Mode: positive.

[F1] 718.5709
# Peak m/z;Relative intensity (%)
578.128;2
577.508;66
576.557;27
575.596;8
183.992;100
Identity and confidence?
Best ion formula, uncertain: C40H81NO7P+. Class: Glycerophospholipids. A better scan would help confirm this. RT = 53.3 min.
Assigned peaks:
  m/z 183.992 C7H5O4P+•

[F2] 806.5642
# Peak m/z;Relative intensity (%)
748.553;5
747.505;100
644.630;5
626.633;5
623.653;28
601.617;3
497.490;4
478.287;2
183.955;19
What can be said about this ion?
Best ion formula, uncertain: C46H81NO8P+. A better scan would help confirm this. Some main peaks are unassigned, so the spectrum may be mixed. RT = 53.3 min

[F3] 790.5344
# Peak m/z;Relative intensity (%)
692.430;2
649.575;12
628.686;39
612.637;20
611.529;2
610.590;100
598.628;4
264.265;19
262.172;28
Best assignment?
Best ion formula, uncertain: C45H77NO8P+. RT = 53.4 min.
Assigned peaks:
  m/z 610.590 C42H76NO+

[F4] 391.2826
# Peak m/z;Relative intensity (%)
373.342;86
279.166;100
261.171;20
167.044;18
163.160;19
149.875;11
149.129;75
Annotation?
Ion formula C24H39O4+; adduct and structure open. A better scan would help confirm this. Some main peaks are unassigned, so the spectrum may be mixed. RT = 53.4 min

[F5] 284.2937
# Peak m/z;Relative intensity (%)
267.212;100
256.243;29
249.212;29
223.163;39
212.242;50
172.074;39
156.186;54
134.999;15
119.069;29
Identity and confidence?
Ion formula C18H38NO+; adduct and structure open. Some main peaks are unassigned, so the spectrum may be mixed. RT = 53.5 min

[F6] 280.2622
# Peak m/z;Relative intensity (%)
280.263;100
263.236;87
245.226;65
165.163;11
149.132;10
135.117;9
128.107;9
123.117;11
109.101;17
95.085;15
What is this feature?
Probably FA 18:2 amide, C18H33NO, as [M+H]+. RT = 53.7 min.
Assigned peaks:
  m/z 280.263 C18H34NO+ precursor
  m/z 263.236 C18H31O+
  m/z 245.226 C18H29+
  m/z 165.163 C12H21+
  m/z 149.132 C11H17+
  m/z 135.117 C10H15+
  m/z 128.107 C7H14NO+
  m/z 123.117 C9H15+
  m/z 109.101 C8H13+
  m/z 95.085 C7H11+

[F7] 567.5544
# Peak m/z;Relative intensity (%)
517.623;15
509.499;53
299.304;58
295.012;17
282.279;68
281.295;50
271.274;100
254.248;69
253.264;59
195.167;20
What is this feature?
Candidate ion formulas, none certain: C34H71N4O2+, score 0.31. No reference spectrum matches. RT = 53.8 min

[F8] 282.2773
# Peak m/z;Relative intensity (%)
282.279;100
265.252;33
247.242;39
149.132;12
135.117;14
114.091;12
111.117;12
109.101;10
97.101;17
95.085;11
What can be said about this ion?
Tentatively the lipid FA 18:1 amide (C18H35NO, [M+H]+). RT = 54.0 min.
Assigned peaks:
  m/z 282.279 C18H36NO+ precursor
  m/z 265.252 C18H33O+
  m/z 247.242 C18H31+
  m/z 149.132 C11H17+
  m/z 135.117 C10H15+
  m/z 114.091 C6H12NO+
  m/z 111.117 C8H15+
  m/z 109.101 C8H13+
  m/z 97.101 C7H13+
  m/z 95.085 C7H11+

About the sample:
Sample origin: Mus musculus
Instrument: LTQ Orbitrap Velos
Extract: MPLEx chloroform/methanol, lipid phase
Strain: C57BL/6J
Method: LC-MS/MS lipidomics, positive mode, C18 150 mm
Treatment: wild-type West Nile virus
Material: brain cortex
Time: 4 days
Title: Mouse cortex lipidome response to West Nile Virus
Tags: omics, lipidomics, WNV
